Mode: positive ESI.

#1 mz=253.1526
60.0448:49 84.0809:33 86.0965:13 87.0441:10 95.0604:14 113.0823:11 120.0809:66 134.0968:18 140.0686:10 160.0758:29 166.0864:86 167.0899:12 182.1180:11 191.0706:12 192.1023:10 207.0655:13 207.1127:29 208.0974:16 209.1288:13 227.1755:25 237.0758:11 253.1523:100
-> C11H22N2NaO3+; most likely C11H22N2O3 as [M+Na]+. No structure assigned. Class: Carboxylic acids and derivatives. This scan alone may not settle the call. Confidence 0.90. It comes off at 64 s.
Possible structures for C11H22N2O3 [M+Na]+ (probability): ValylIsoleucine, CCC(C)C(NC(=O)C(N)C(C)C)C(=O)O (0.04); Valylleucine, CC(C)CC(NC(=O)C(N)C(C)C)C(=O)O (0.04); H-Ile-Val-OH, CCC(C)C(N)C(=O)NC(C(=O)O)C(C)C (0.03); Leucylvaline, CC(C)CC(N)C(=O)NC(C(=O)O)C(C)C (0.03); other (0.86)
Peak formulas, by exact mass: 60.0448 C2H6NO+ (loss of C9H16NNaO2); 84.0809 C5H10N+ (loss of C6H12NNaO3); 86.0965 C5H12N+ (loss of C6H10NNaO3); 87.0441 C4H7O2+ (loss of C7H15N2NaO); 95.0604 C5H7N2+ (loss of C6H15NaO3); 120.0809 C8H10N+ (loss of C3H12NNaO3); 134.0968 C9H12N+ (loss of C2H10NNaO3); 140.0686 C5H11NNaO2+ (loss of C6H11NO); 166.0864 C9H12NO2+ (loss of C2H10NNaO); 182.1180 C10H16NO2+ (loss of CH6NNaO); 253.1523 precursor

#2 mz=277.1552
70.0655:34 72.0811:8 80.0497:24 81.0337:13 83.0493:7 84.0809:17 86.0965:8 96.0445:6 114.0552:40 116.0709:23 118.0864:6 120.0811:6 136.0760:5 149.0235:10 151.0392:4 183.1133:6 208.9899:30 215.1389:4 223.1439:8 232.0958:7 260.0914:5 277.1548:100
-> [M]+ of C15H21N2O3; best candidate, uncertain: O=C(O)C1CCCN1C(=O)CCCC[n+]1ccccc1. Class: Carboxylic acids and derivatives. This scan alone may not settle the call. Confidence 0.64. It comes off at 61 s.
Possible structures for C15H21N2O3 [M]+ (probability): O=C(O)C1CCCN1C(=O)CCCC[n+]1ccccc1 (0.64); other (0.36)
Peak formulas, by exact mass: 70.0655 C4H8N+; 72.0811 C4H10N+; 80.0497 C5H6N+ (loss of C10H15NO3); 81.0337 C5H5O+ (loss of C10H16N2O2); 83.0493 C5H7O+ (loss of C10H14N2O2); 84.0809 C5H10N+ (loss of C10H11NO3); 86.0965 C5H12N+ (loss of C10H9NO3); 96.0445 C5H6NO+ (loss of C10H15NO2); 114.0552 C5H8NO2+ (loss of C10H13NO); 116.0709 C5H10NO2+ (loss of C10H11NO); 118.0864 C5H12NO2+ (loss of C10H9NO); 120.0811 C8H10N+ (loss of C7H11NO3); 136.0760 C8H10NO+ (loss of C7H11NO2); 149.0235 C8H5O3+ (loss of C7H16N2); 151.0392 C8H7O3+ (loss of C7H14N2); 183.1133 C9H15N2O2+ (loss of C6H6O); 223.1439 C12H19N2O2+ (loss of C3H2O); 277.1548 precursor

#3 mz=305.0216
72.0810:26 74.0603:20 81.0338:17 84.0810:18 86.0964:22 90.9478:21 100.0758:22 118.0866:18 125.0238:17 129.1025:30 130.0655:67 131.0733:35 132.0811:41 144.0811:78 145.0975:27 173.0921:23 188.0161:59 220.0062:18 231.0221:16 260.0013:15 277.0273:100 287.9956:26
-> Probably not a sample metabolite as such: iron adduct ion, FeC12H13N2O4+. This scan alone may not settle the call. Confidence 0.69. It comes off at 59 s.

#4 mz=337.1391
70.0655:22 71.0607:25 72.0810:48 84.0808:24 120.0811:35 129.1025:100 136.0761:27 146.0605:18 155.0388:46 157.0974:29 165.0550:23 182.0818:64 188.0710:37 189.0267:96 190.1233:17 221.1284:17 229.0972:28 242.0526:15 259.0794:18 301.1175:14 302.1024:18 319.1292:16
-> C16H21N2O6+; most likely C16H20N2O6 as [M+H]+. No structure assigned. This scan alone may not settle the call. Confidence 0.73. It comes off at 64 s.
Possible structures for C16H20N2O6 [M+H]+ (probability): NC(Cc1cn(C2OC(CO)C(O)C2O)c2ccccc12)C(=O)O (in silico) (0.10); NC(Cc1cn(C2OCC(O)C(O)C2O)c2ccccc12)C(=O)O (0.05); NC(Cc1c(C2OCC(O)C(O)C2O)[nH]c2ccccc12)C(=O)O (0.03); other (0.82)
Peak formulas, by exact mass: 70.0655 C4H8N+; 71.0607 C3H7N2+; 72.0810 C4H10N+; 84.0808 C5H10N+; 120.0811 C8H10N+; 129.1025 C6H13N2O+; 136.0761 C8H10NO+; 146.0605 C9H8NO+ (loss of C7H13NO5); 157.0974 C7H13N2O2+ (loss of C9H8O4); 165.0550 C9H9O3+ (loss of C7H12N2O3); 182.0818 C9H12NO3+ (loss of C7H9NO3); 188.0710 C11H10NO2+ (loss of C5H11NO4); 189.0267 C6H7NO6+•; 190.1233 C12H16NO+ (loss of C4H5NO5); 221.1284 C12H17N2O2+ (loss of C4H4O4); 229.0972 C13H13N2O2+ (loss of C3H8O4); 302.1024 C16H16NO5+ (loss of H2O + NH3); 319.1292 C16H19N2O5+ (loss of H2O)

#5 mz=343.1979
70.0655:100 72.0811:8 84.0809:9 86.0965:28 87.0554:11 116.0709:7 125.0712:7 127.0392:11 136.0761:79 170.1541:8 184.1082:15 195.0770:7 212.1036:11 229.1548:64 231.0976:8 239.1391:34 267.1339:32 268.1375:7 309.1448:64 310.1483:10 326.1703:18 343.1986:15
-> Tentatively Asn-Pro-Ile, CCC(C)C(NC(=O)C1CCCN1C(=O)C(N)CC(N)=O)C(=O)O or a related isomer (C15H26N4O5, [M+H]+). Confidence 0.52. It comes off at 58 s.
Possible structures for C15H26N4O5 [M+H]+ (probability): Asn-Pro-Ile, CCC(C)C(NC(=O)C1CCCN1C(=O)C(N)CC(N)=O)C(=O)O (0.14); Asn-Pro-Leu, CC(C)CC(NC(=O)C1CCCN1C(=O)C(N)CC(N)=O)C(=O)O (0.08); other (0.78)
Peak formulas, by exact mass: 70.0655 C4H8N+; 72.0811 C4H10N+; 84.0809 C5H10N+; 86.0965 C5H12N+; 87.0554 C3H7N2O+; 116.0709 C5H10NO2+; 125.0712 C6H9N2O+; 127.0392 C6H7O3+; 136.0761 C8H10NO+; 170.1541 C10H20NO+ (loss of C5H7N3O4); 184.1082 C8H14N3O2+ (loss of C7H13NO3); 195.0770 C9H11N2O3+ (loss of C6H16N2O2); 212.1036 C9H14N3O3+ (loss of C6H13NO2); 229.1548 C11H21N2O3+ (loss of C4H6N2O2); 231.0976 C9H15N2O5+ (loss of C6H12N2); 239.1391 C12H19N2O3+ (loss of C3H8N2O2); 267.1339 C13H19N2O4+ (loss of C2H8N2O); 326.1703 C15H24N3O5+ (loss of NH3); 343.1986 precursor

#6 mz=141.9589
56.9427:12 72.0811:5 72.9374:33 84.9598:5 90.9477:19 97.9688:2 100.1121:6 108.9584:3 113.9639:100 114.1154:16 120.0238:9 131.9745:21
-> Reads as inorganic or metal-containing ion. Confidence 0.80. It comes off at 64 s.

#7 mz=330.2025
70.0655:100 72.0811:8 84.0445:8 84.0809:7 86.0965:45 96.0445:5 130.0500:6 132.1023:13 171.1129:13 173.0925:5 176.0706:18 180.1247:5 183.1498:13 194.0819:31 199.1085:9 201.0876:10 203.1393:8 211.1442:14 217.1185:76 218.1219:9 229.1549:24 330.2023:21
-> C15H28N3O5+; most likely C15H27N3O5 as [M+H]+. No structure assigned. This scan alone may not settle the call. Confidence 0.80. It comes off at 63 s.
Peak formulas, by exact mass: 70.0655 C4H8N+; 72.0811 C4H10N+; 84.0445 C4H6NO+; 84.0809 C5H10N+; 86.0965 C5H12N+; 96.0445 C5H6NO+; 130.0500 C5H8NO3+; 132.1023 C6H14NO2+ (loss of C9H14N2O3); 171.1129 C8H15N2O2+ (loss of C7H13NO3); 173.0925 C7H13N2O3+ (loss of C8H15NO2); 176.0706 C10H10NO2+ (loss of C5H18N2O3); 183.1498 C10H19N2O+ (loss of C5H9NO4); 199.1085 C9H15N2O3+ (loss of C6H13NO2); 201.0876 C8H13N2O4+ (loss of C7H15NO); 203.1393 C9H19N2O3+ (loss of C6H9NO2); 211.1442 C11H19N2O2+ (loss of C4H9NO3); 217.1185 C9H17N2O4+ (loss of C6H11NO); 229.1549 C11H21N2O3+ (loss of C4H7NO2); 330.2023 precursor

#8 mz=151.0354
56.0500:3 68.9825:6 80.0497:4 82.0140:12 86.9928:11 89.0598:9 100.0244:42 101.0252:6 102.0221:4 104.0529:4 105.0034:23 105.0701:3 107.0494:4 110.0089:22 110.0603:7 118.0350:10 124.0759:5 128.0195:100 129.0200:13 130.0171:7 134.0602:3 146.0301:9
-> Probably not a sample metabolite as such: magnesium adduct ion, MgC5H7N2O2+. Confidence 0.79. It comes off at 60 s.

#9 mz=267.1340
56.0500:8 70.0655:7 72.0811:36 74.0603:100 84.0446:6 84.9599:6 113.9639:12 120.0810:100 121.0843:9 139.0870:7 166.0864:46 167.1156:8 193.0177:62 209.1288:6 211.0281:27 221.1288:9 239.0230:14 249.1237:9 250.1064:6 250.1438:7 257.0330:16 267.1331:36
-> Likely H-Thr-Phe-OH, CC(O)C(N)C(=O)NC(Cc1ccccc1)C(=O)O or a close isomer (C13H18N2O4, [M+H]+). Class: Carboxylic acids and derivatives. This scan alone may not settle the call. Confidence 0.81. It comes off at 63 s.
Possible structures for C13H18N2O4 [M+H]+ (probability): H-Thr-Phe-OH, CC(O)C(N)C(=O)NC(Cc1ccccc1)C(=O)O (0.81); other (0.19)
Peak formulas, by exact mass: 56.0500 C3H6N+; 70.0655 C4H8N+ (loss of C9H11NO4); 72.0811 C4H10N+ (loss of C9H9NO4); 74.0603 C3H8NO+ (loss of C10H11NO3); 84.0446 C4H6NO+ (loss of C9H13NO3); 120.0810 C8H10N+ (loss of C5H9NO4); 139.0870 C7H11N2O+ (loss of C6H8O3); 166.0864 C9H12NO2+ (loss of C4H7NO2); 209.1288 C11H17N2O2+ (loss of C2H2O2); 221.1288 C12H17N2O2+ (loss of CH2O2); 249.1237 C13H17N2O3+ (loss of H2O); 267.1331 precursor

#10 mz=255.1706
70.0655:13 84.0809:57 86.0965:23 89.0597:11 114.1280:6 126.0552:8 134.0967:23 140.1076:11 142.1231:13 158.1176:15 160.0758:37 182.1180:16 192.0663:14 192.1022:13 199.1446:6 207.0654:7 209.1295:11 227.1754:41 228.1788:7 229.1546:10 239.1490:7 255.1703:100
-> Ion formula probably C13H23N2O3+. Confidence 0.66. It comes off at 63 s.
Peak formulas, by exact mass: 70.0655 C4H8N+ (loss of C9H15NO3); 84.0809 C5H10N+ (loss of C8H13NO3); 86.0965 C5H12N+ (loss of C8H11NO3); 114.1280 C7H16N+ (loss of C6H7NO3); 126.0552 C6H8NO2+ (loss of C7H15NO); 134.0967 C9H12N+ (loss of C4H11NO3); 140.1076 C8H14NO+ (loss of C5H9NO2); 142.1231 C8H16NO+ (loss of C5H7NO2); 158.1176 C8H16NO2+ (loss of C5H7NO); 160.0758 C10H10NO+ (loss of C3H13NO2); 182.1180 C10H16NO2+ (loss of C3H7NO); 192.1022 C11H14NO2+ (loss of C2H9NO); 199.1446 C10H19N2O2+ (loss of C3H4O); 209.1295 C11H17N2O2+ (loss of C2H6O); 227.1754 C12H23N2O2+ (loss of CO); 229.1546 C11H21N2O3+ (loss of C2H2); 255.1703 precursor

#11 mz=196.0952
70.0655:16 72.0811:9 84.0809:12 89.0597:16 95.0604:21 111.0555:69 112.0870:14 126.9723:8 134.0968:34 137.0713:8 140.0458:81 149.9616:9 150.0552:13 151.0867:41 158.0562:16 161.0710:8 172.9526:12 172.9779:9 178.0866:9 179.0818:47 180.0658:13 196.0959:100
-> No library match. No formula scored well. By mass alone: 151.0867 C8H11N2O+, 140.0458 C5H6N3O2+, 137.0713 C7H9N2O+, 134.0968 C9H12N+, 89.0597 C4H9O2+, 84.0809 C5H10N+, 72.0811 C4H10N+, 70.0655 C4H8N+. Possible markers: 89.0597 (polyethylene glycol unit), 84.0809 (lysine or pipecolate immonium), 70.0655 (proline immonium). It comes off at 57 s.

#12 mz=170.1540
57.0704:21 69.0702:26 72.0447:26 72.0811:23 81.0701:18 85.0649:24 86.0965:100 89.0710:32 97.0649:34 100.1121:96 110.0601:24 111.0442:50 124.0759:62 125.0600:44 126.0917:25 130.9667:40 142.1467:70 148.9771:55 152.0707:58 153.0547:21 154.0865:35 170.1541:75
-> C10H20NO+; most likely C10H19NO as [M+H]+. No structure assigned. It comes off at 57 s.

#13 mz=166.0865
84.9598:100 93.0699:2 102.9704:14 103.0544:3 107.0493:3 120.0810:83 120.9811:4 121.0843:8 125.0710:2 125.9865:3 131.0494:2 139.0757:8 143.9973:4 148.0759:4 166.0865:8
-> C9H12NO2+; most likely C9H11NO2 as [M+H]+. No structure assigned. Some main peaks are unassigned, so the spectrum may be mixed. It comes off at 65 s.

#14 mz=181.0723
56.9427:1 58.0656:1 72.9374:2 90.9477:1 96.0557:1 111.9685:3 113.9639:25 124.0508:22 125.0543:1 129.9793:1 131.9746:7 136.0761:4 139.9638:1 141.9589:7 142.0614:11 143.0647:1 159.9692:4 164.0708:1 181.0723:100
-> Ion formula C7H9N4O2+; adduct and structure open. It comes off at 61 s.

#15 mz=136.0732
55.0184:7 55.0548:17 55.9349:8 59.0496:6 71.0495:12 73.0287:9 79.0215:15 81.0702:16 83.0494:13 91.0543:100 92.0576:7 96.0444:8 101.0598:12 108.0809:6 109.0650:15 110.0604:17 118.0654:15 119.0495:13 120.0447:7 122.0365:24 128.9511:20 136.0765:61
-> Ion formula C6H11NNaO+; adduct and structure open. Another ion of the same compound would help confirm this. It comes off at 62 s.

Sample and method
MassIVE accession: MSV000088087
